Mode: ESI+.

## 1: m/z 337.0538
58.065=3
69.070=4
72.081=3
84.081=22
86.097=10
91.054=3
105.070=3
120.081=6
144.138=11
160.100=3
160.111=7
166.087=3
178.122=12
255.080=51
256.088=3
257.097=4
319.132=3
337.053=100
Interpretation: By mass alone: 120.081 C8H10N+, 105.070 C8H9+, 86.097 C5H12N+, 84.081 C5H10N+, 69.070 C5H9+. Retention 238 s.

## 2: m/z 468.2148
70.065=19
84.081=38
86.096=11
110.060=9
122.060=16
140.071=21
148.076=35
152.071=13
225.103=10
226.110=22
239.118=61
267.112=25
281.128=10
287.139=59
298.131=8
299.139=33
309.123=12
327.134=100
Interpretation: Ranked ion formulas (unconfirmed): C25H30N3O6+ 0.50. The first would be C25H29N3O6 as [M+H]+. Under C25H30N3O6+: fragments: 327.134 C18H19N2O4+, 239.118 C15H15N2O+. Retention 245 s.

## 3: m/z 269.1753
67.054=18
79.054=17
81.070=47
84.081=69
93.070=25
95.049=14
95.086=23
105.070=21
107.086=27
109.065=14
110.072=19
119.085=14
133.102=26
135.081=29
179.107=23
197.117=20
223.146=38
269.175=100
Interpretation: By mass alone: 135.081 C9H11O+, 133.102 C10H13+, 107.086 C8H11+, 84.081 C5H10N+, 81.070 C6H9+. Retention 242 s.

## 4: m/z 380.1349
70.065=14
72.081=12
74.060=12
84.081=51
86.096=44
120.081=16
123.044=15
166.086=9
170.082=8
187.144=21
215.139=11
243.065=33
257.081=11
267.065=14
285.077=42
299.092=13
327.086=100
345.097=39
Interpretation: Neutral losses: H2O + NH3 to 345.097. Composition C18H22NO8+; not identified further. A better scan would help confirm this. Retention 240 s.

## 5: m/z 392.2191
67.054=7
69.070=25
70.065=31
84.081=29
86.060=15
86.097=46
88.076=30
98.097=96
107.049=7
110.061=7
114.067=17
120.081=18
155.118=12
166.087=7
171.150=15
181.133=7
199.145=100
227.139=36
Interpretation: Assigned ions: 227.139 C11H19N2O3+, 199.145 C10H19N2O2+, 98.097 C6H12N+, 86.097 C5H12N+. Best ion formula, uncertain: C20H30N3O5+. Retention 245 s.

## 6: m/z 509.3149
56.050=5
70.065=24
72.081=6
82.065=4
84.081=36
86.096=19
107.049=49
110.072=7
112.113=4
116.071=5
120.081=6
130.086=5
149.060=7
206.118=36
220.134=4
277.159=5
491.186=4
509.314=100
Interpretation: By mass alone: 110.072 C5H8N3+, 107.049 C7H7O+, 86.096 C5H12N+, 84.081 C5H10N+, 70.065 C4H8N+. Retention 240 s.

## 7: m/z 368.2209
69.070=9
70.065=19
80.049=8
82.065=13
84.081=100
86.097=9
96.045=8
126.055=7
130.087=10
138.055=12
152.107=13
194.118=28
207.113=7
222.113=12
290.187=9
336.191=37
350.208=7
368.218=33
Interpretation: By mass alone: 152.107 C9H14NO+, 138.055 C7H8NO2+, 84.081 C5H10N+, 82.065 C5H8N+, 70.065 C4H8N+. Retention 246 s.

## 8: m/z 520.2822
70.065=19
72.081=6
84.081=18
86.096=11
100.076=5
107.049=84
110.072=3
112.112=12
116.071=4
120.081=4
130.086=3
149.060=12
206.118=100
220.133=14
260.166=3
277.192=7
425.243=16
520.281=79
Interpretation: By mass alone: 112.112 C7H14N+, 107.049 C7H7O+, 86.096 C5H12N+, 84.081 C5H10N+, 70.065 C4H8N+. Ranked ion formulas (unconfirmed): C30H38N3O5+ 0.28. Retention 241 s.

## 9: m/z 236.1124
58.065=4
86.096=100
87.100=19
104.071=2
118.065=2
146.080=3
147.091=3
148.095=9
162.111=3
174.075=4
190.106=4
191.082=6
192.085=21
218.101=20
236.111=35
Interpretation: Neutral losses: H2O to 218.101. Best ion formula, uncertain: C9H18NO6+. Possibly formed in the source. Retention 246 s.

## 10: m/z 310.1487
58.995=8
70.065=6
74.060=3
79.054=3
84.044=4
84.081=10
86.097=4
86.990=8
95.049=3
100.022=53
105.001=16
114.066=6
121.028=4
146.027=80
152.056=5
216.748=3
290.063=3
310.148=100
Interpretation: By mass alone: 86.097 C5H12N+, 84.081 C5H10N+, 70.065 C4H8N+. Ranked ion formulas (unconfirmed): C16H24NO3S+ 0.52. The first would be C16H23NO3S as [M+H]+. Retention 245 s.

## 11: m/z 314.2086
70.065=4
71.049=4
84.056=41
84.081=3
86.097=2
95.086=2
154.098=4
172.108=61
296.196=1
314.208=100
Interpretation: Peaks explained: 172.108 C7H14N3O2+, 154.098 C7H12N3O+, 84.056 C3H6N3+, 71.049 C4H7O+. C15H28N3O4+; most likely C15H27N3O4 as [M+H]+. No structure assigned. Retention 238 s.
Candidates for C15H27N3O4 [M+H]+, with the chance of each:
  CC(C)=CCCC(C(=O)O)C1CN(CC(O)CCO)C(=N)N1: 0.45
  CC(C)CC1CC(C(=O)O)C2CN(CC(O)CCO)C(=N)N12 (in silico): 0.03
  other: 0.52

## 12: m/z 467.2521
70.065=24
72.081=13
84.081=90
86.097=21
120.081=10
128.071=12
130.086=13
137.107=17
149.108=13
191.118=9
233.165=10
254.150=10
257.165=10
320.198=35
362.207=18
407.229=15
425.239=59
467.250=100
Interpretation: Neutral losses: C2H4O2 to 407.229. Best ion formula, uncertain: C22H35N4O7+. Likely class: Carboxylic acids and derivatives. Retention 246 s.

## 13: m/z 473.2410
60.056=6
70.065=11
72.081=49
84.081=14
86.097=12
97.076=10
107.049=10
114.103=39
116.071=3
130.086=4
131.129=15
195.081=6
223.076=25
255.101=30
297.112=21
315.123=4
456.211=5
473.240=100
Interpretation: C24H33N4O6+; most likely C24H32N4O6 as [M+H]+. No structure assigned. A better scan would help confirm this. Retention 241 s.

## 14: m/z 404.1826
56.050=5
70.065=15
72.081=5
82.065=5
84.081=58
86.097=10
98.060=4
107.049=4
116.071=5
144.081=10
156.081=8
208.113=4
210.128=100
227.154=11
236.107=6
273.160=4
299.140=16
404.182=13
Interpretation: Ranked ion formulas (unconfirmed): C20H26N3O6+ 0.65. The first would be C20H25N3O6 as [M+H]+. Under C20H26N3O6+: assigned ions: 299.140 C17H19N2O3+, 227.154 C15H19N2+, 210.128 C15H16N+, 86.097 C5H12N+, 84.081 C5H10N+, 70.065 C4H8N+. Retention 245 s.

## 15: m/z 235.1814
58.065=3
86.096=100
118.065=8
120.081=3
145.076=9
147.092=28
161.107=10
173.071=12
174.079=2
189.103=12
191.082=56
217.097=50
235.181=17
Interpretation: Assigned ions: 147.092 C9H11N2+, 86.096 C5H12N+. C14H23N2O+; most likely C14H22N2O as [M+H]+. No structure assigned. Retention 247 s.

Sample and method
Sample origin: Mus musculus
Mass spectrometer: Q Exactive
Material: feces
Method: Q Exactive
Strain: C57BL/6J
Dataset: Hyperglycemic Gut Antibiotic Resilience
Keywords: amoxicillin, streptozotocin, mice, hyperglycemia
